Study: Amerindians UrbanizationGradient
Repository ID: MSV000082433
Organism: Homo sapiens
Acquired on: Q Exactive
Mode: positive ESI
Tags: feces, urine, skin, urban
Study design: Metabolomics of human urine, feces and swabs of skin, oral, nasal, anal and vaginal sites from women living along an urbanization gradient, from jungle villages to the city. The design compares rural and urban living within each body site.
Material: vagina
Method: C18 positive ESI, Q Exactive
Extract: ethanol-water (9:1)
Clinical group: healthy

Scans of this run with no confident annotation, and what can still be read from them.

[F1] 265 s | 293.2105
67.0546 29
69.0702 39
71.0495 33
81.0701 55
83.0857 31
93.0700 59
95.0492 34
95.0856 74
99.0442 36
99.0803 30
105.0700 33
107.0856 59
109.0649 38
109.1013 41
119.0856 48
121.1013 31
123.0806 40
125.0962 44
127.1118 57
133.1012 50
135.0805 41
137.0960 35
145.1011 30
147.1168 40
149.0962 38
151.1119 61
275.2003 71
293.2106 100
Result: Composition C18H29O3+; not identified further. This scan alone may not settle the call.
Peaks:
  293.2106: C18H29O3+ precursor
  275.2003: C18H27O2+ (loss of H2O)
  151.1119: C10H15O+
  147.1168: C11H15+
  145.1011: C11H13+
  137.0960: C9H13O+
  127.1118: C8H15O+
  119.0856: C9H11+
  109.1013: C8H13+
  109.0649: C7H9O+
  107.0856: C8H11+
  105.0700: C8H9+
  99.0803: C6H11O+
  99.0442: C5H7O2+
  95.0856: C7H11+
  95.0492: C6H7O+
  93.0700: C7H9+
  83.0857: C6H11+
  81.0701: C6H9+
  71.0495: C4H7O+
  69.0702: C5H9+
  67.0546: C5H7+

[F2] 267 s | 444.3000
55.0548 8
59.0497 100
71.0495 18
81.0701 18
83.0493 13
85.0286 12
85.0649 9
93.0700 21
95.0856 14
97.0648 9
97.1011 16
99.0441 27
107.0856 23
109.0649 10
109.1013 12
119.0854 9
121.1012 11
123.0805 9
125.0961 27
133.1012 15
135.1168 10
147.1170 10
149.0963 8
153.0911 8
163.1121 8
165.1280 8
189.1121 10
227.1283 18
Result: Fragments with one fitting formula: 147.1170 C11H15+, 135.1168 C10H15+, 119.0854 C9H11+, 109.1013 C8H13+, 107.0856 C8H11+, 97.1011 C7H13+, 95.0856 C7H11+, 93.0700 C7H9+, 85.0286 C4H5O2+, 81.0701 C6H9+, 59.0497 C3H7O+, 55.0548 C4H7+.

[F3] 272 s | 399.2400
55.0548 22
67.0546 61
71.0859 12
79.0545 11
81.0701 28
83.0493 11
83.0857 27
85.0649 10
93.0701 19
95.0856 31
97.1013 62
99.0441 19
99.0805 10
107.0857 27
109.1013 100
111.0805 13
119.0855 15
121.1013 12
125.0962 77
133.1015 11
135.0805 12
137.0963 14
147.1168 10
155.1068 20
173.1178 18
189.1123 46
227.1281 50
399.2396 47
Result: Ion formula probably C21H35O7+. This scan alone may not settle the call.
Peaks:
  399.2396: C21H35O7+ precursor
  227.1281: C12H19O4+
  189.1123: C9H17O4+
  173.1178: C9H17O3+
  155.1068: C9H15O2+
  147.1168: C11H15+
  137.0963: C9H13O+
  119.0855: C9H11+
  111.0805: C7H11O+
  109.1013: C8H13+
  107.0857: C8H11+
  99.0805: C6H11O+
  99.0441: C5H7O2+
  97.1013: C7H13+
  95.0856: C7H11+
  93.0701: C7H9+
  85.0649: C5H9O+
  83.0857: C6H11+
  83.0493: C5H7O+
  81.0701: C6H9+
  79.0545: C6H7+
  71.0859: C5H11+
  67.0546: C5H7+
  55.0548: C4H7+

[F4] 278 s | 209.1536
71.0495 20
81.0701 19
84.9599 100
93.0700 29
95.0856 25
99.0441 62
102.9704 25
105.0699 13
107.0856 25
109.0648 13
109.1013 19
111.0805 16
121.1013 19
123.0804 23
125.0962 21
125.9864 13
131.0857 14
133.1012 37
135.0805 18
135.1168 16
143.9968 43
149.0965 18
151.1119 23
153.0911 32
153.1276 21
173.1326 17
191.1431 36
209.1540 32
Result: Likely formula C13H20O2 ([M+H]+, ion C13H21O2+).
Candidates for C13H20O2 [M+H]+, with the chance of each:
  CC(=O)C=CC12OC1(C)CCCC2(C)C, p=10%
  CC(=O)C=CC1C(C)=CC(O)CC1(C)C, p=6%
  other, p=84%
Peaks:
  209.1540: C13H21O2+ precursor
  191.1431: C13H19O+ (loss of H2O)
  173.1326: C13H17+ (loss of 2 H2O)
  153.1276: C10H17O+ (loss of C3H4O)
  153.0911: C9H13O2+ (loss of C4H8)
  151.1119: C10H15O+ (loss of C3H6O)
  135.1168: C10H15+ (loss of C3H6O2)
  131.0857: C10H11+ (loss of C3H10O2)
  111.0805: C7H11O+ (loss of C6H10O)
  109.1013: C8H13+
  109.0648: C7H9O+
  107.0856: C8H11+
  105.0699: C8H9+
  99.0441: C5H7O2+
  95.0856: C7H11+
  93.0700: C7H9+
  81.0701: C6H9+
  71.0495: C4H7O+

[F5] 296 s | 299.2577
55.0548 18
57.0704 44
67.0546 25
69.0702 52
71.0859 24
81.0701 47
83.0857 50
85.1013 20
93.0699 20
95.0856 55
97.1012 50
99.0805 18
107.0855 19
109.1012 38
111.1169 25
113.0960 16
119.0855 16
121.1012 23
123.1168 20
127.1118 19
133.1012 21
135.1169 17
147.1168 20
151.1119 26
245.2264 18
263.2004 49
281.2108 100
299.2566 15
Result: Likely formula C18H34O3 ([M+H]+, ion C18H35O3+).
Peaks:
  299.2566: C18H35O3+ precursor
  245.2264: C18H29+ (loss of 3 H2O)
  151.1119: C10H15O+
  147.1168: C11H15+
  135.1169: C10H15+
  127.1118: C8H15O+
  123.1168: C9H15+
  119.0855: C9H11+
  113.0960: C7H13O+
  111.1169: C8H15+
  109.1012: C8H13+
  107.0855: C8H11+
  99.0805: C6H11O+
  97.1012: C7H13+
  95.0856: C7H11+
  93.0699: C7H9+
  85.1013: C6H13+
  83.0857: C6H11+
  81.0701: C6H9+
  71.0859: C5H11+
  69.0702: C5H9+
  67.0546: C5H7+
  57.0704: C4H9+
  55.0548: C4H7+

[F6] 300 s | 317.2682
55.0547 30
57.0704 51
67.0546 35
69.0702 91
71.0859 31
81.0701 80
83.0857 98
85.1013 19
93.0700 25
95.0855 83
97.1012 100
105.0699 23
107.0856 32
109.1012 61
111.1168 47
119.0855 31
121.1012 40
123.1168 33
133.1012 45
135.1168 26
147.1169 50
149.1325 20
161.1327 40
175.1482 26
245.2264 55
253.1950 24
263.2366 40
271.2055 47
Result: [M+H]+ of C18H36O4; probably 9,10-Dihydroxystearic acid, CCCCCCCCC(O)C(O)CCCCCCCC(=O)O or a near isomer.
Peaks:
  263.2366: C18H31O+ (loss of 3 H2O)
  245.2264: C18H29+ (loss of H8O4)
  161.1327: C12H17+
  149.1325: C11H17+
  147.1169: C11H15+
  135.1168: C10H15+
  123.1168: C9H15+
  119.0855: C9H11+
  111.1168: C8H15+
  109.1012: C8H13+
  107.0856: C8H11+
  105.0699: C8H9+
  97.1012: C7H13+
  95.0855: C7H11+
  93.0700: C7H9+
  85.1013: C6H13+
  83.0857: C6H11+
  81.0701: C6H9+
  71.0859: C5H11+
  69.0702: C5H9+
  67.0546: C5H7+
  57.0704: C4H9+
  55.0547: C4H7+

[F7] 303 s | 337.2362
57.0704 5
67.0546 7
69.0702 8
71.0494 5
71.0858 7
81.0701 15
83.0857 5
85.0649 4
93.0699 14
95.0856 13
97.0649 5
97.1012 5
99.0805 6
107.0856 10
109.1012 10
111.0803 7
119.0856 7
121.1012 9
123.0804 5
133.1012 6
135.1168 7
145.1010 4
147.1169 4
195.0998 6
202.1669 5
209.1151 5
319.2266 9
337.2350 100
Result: Likely formula C18H34O4 ([M+Na]+, ion C18H34NaO4+). This scan alone may not settle the call.
Peaks:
  337.2350: C18H34NaO4+ precursor
  319.2266: C18H32NaO3+ (loss of H2O)
  209.1151: C10H18NaO3+
  195.0998: C9H16NaO3+
  147.1169: C11H15+
  145.1010: C11H13+
  135.1168: C10H15+
  119.0856: C9H11+
  111.0803: C7H11O+
  109.1012: C8H13+
  107.0856: C8H11+
  99.0805: C6H11O+
  97.1012: C7H13+
  97.0649: C6H9O+
  95.0856: C7H11+
  93.0699: C7H9+
  85.0649: C5H9O+
  83.0857: C6H11+
  81.0701: C6H9+
  71.0858: C5H11+
  71.0494: C4H7O+
  69.0702: C5H9+
  67.0546: C5H7+
  57.0704: C4H9+

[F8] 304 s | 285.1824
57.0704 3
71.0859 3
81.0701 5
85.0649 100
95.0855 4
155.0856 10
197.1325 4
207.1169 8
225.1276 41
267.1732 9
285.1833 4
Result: Ion formula probably C19H25O2+.
Peaks:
  285.1833: C19H25O2+ precursor
  267.1732: C19H23O+ (loss of H2O)
  225.1276: C16H17O+ (loss of C3H8O)
  207.1169: C16H15+ (loss of C3H10O2)
  155.0856: C12H11+
  95.0855: C7H11+
  85.0649: C5H9O+
  81.0701: C6H9+

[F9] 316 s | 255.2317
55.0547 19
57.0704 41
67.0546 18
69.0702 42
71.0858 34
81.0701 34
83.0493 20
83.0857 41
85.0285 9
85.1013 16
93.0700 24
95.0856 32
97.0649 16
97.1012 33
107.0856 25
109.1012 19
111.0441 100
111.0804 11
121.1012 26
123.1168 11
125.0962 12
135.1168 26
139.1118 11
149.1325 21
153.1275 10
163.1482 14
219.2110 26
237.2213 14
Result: Composition C16H31O2+; not identified further.
Peaks:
  237.2213: C16H29O+ (loss of H2O)
  219.2110: C16H27+ (loss of 2 H2O)
  153.1275: C10H17O+
  139.1118: C9H15O+
  135.1168: C10H15+
  123.1168: C9H15+
  111.0804: C7H11O+
  109.1012: C8H13+
  107.0856: C8H11+
  97.1012: C7H13+
  97.0649: C6H9O+
  95.0856: C7H11+
  93.0700: C7H9+
  85.1013: C6H13+
  85.0285: C4H5O2+
  83.0857: C6H11+
  83.0493: C5H7O+
  81.0701: C6H9+
  71.0858: C5H11+
  69.0702: C5H9+
  67.0546: C5H7+
  57.0704: C4H9+
  55.0547: C4H7+

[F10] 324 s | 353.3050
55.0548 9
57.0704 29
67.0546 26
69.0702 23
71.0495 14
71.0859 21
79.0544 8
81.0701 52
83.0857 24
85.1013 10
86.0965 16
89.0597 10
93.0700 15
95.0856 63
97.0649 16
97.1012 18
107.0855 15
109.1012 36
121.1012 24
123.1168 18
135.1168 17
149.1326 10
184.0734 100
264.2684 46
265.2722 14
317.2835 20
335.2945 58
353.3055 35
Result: Mass differences fit H2O to 335.2945, 2 H2O to 317.2835. Fragments with one fitting formula: 149.1326 C11H17+, 135.1168 C10H15+, 123.1168 C9H15+, 109.1012 C8H13+, 107.0855 C8H11+, 97.1012 C7H13+, 95.0856 C7H11+, 93.0700 C7H9+, 89.0597 C4H9O2+, 86.0965 C5H12N+, 85.1013 C6H13+, 83.0857 C6H11+, 81.0701 C6H9+, 79.0544 C6H7+, 71.0859 C5H11+, 69.0702 C5H9+, 67.0546 C5H7+, 57.0704 C4H9+, 55.0548 C4H7+.

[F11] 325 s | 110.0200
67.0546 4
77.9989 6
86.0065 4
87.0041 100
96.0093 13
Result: Likely magnesium adduct ion: MgC2H4N3O+. This scan alone may not settle the call.

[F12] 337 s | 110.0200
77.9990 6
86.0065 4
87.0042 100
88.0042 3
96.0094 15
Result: Likely magnesium adduct ion: MgC2H4N3O+. This scan alone may not settle the call.

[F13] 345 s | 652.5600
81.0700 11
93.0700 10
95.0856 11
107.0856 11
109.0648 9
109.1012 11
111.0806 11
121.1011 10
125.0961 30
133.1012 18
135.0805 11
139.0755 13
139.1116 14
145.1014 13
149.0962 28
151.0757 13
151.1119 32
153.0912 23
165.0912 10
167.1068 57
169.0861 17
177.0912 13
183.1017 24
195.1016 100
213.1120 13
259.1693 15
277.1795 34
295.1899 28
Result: Fragments with one fitting formula: 145.1014 C11H13+, 109.1012 C8H13+, 107.0856 C8H11+, 95.0856 C7H11+, 93.0700 C7H9+, 81.0700 C6H9+.

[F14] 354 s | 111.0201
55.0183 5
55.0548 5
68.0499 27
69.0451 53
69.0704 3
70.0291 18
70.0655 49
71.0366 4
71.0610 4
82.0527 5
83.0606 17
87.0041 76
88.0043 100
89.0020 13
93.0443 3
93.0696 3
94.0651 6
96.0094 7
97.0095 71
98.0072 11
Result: No confident match or formula.

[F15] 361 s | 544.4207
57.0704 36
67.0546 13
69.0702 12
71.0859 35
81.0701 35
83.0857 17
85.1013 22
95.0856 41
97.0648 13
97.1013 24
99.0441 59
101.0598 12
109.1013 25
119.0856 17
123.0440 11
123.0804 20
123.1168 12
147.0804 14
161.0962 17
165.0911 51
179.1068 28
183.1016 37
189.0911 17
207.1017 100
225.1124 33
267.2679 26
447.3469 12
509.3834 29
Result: Likely formula C30H54O7 ([M+NH4]+, ion C30H58NO7+).
Peaks:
  509.3834: C30H53O6+ (loss of H2O + NH3)
  447.3469: C28H47O4+ (loss of C2H11NO3)
  267.2679: C18H35O+
  225.1124: C12H17O4+
  207.1017: C12H15O3+
  189.0911: C12H13O2+
  183.1016: C10H15O3+
  179.1068: C11H15O2+
  165.0911: C10H13O2+
  161.0962: C11H13O+
  147.0804: C10H11O+
  123.1168: C9H15+
  123.0440: C7H7O2+
  119.0856: C9H11+
  109.1013: C8H13+
  101.0598: C5H9O2+
  99.0441: C5H7O2+
  97.1013: C7H13+
  97.0648: C6H9O+
  95.0856: C7H11+
  85.1013: C6H13+
  83.0857: C6H11+
  81.0701: C6H9+
  71.0859: C5H11+
  69.0702: C5H9+
  67.0546: C5H7+
  57.0704: C4H9+

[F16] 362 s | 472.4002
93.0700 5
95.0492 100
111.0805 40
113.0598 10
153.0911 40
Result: Likely formula C27H50O5 ([M+NH4]+, ion C27H54NO5+). This scan alone may not settle the call.
Peaks:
  153.0911: C9H13O2+
  113.0598: C6H9O2+
  111.0805: C7H11O+
  95.0492: C6H7O+
  93.0700: C7H9+

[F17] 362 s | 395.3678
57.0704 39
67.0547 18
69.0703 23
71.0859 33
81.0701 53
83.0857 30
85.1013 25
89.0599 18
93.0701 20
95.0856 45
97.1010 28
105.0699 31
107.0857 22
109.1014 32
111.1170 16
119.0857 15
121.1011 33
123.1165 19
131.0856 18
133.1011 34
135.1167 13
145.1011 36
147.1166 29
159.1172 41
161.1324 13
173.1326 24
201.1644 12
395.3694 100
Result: Likely formula C29H50O2 ([M+H-2H2O]+, ion C29H47+).
Peaks:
  395.3694: C29H47+ precursor
  201.1644: C15H21+
  173.1326: C13H17+
  161.1324: C12H17+
  159.1172: C12H15+
  147.1166: C11H15+
  145.1011: C11H13+
  135.1167: C10H15+
  131.0856: C10H11+
  123.1165: C9H15+
  119.0857: C9H11+
  111.1170: C8H15+
  109.1014: C8H13+
  107.0857: C8H11+
  105.0699: C8H9+
  97.1010: C7H13+
  95.0856: C7H11+
  93.0701: C7H9+
  85.1013: C6H13+
  83.0857: C6H11+
  81.0701: C6H9+
  71.0859: C5H11+
  69.0703: C5H9+
  67.0547: C5H7+
  57.0704: C4H9+

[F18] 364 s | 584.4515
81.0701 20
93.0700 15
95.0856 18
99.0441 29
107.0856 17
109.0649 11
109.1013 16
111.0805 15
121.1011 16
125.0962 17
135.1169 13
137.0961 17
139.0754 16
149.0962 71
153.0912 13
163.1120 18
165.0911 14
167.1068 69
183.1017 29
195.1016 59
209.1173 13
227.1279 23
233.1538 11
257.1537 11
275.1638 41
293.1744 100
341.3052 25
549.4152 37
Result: Ion formula probably C33H62NO7+.
Peaks:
  549.4152: C33H57O6+ (loss of H2O + NH3)
  341.3052: C21H41O3+
  293.1744: C17H25O4+
  275.1638: C17H23O3+
  257.1537: C17H21O2+
  233.1538: C15H21O2+
  227.1279: C12H19O4+
  209.1173: C12H17O3+
  195.1016: C11H15O3+
  183.1017: C10H15O3+
  167.1068: C10H15O2+
  165.0911: C10H13O2+
  163.1120: C11H15O+
  153.0912: C9H13O2+
  139.0754: C8H11O2+
  137.0961: C9H13O+
  135.1169: C10H15+
  111.0805: C7H11O+
  109.1013: C8H13+
  109.0649: C7H9O+
  107.0856: C8H11+
  99.0441: C5H7O2+
  95.0856: C7H11+
  93.0700: C7H9+
  81.0701: C6H9+

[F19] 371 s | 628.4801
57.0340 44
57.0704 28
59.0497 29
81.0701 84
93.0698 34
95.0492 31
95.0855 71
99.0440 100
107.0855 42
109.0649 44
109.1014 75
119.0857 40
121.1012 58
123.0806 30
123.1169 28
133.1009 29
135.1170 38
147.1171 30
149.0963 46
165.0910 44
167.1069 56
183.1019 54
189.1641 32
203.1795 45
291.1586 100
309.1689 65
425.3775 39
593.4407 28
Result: Ion formula probably C35H66NO8+.
Peaks:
  593.4407: C35H61O7+ (loss of H2O + NH3)
  309.1689: C17H25O5+
  291.1586: C17H23O4+
  203.1795: C15H23+
  189.1641: C14H21+
  183.1019: C10H15O3+
  167.1069: C10H15O2+
  165.0910: C10H13O2+
  147.1171: C11H15+
  135.1170: C10H15+
  123.1169: C9H15+
  119.0857: C9H11+
  109.1014: C8H13+
  109.0649: C7H9O+
  107.0855: C8H11+
  99.0440: C5H7O2+
  95.0855: C7H11+
  95.0492: C6H7O+
  93.0698: C7H9+
  81.0701: C6H9+
  59.0497: C3H7O+
  57.0704: C4H9+
  57.0340: C3H5O+
